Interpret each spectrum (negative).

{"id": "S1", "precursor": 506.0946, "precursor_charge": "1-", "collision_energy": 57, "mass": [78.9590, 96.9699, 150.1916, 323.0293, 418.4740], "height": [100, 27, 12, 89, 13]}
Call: Tentative formulas, best first: C14H26N3O13P2- (score 0.42, explains 78%). RT 548 s.

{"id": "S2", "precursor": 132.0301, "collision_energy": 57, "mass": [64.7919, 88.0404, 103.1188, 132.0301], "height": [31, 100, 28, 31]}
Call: Ion C4H6NO4-, likely [M-H]- of C4H7NO4; structure open. This scan alone may not settle the call. (p = 0.91). RT 566 s.
Candidates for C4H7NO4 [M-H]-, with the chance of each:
  Aspartic acid, NC(CC(=O)O)C(=O)O 0.40
  Iminodiacetic acid, O=C(O)CNCC(=O)O 0.10
  none of these 0.50
Peak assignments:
  88.0404 C3H6NO2-
  132.0301 C4H6NO4- precursor

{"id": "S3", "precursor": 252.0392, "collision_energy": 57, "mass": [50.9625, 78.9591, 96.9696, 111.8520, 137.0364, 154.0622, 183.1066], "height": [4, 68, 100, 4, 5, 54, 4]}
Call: Tentative composition C6H11N3O6P-. Likely class: Carboxylic acids and derivatives. (p = 0.82). RT 565 s.
Peak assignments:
  78.9591 O3P-
  96.9696 H2O4P-
  154.0622 C6H8N3O2-

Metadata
Sample origin: Homo sapiens; Rickettsia parkeri
Instrument: Thermo Q Exactive HF hybrid Orbitrap
Sample metadata: time: 4 days; material: A549 cells; strain: A549; treatment: Rickettsia parkeri infection; genotype: Rickettsia parkeri & human
Dataset: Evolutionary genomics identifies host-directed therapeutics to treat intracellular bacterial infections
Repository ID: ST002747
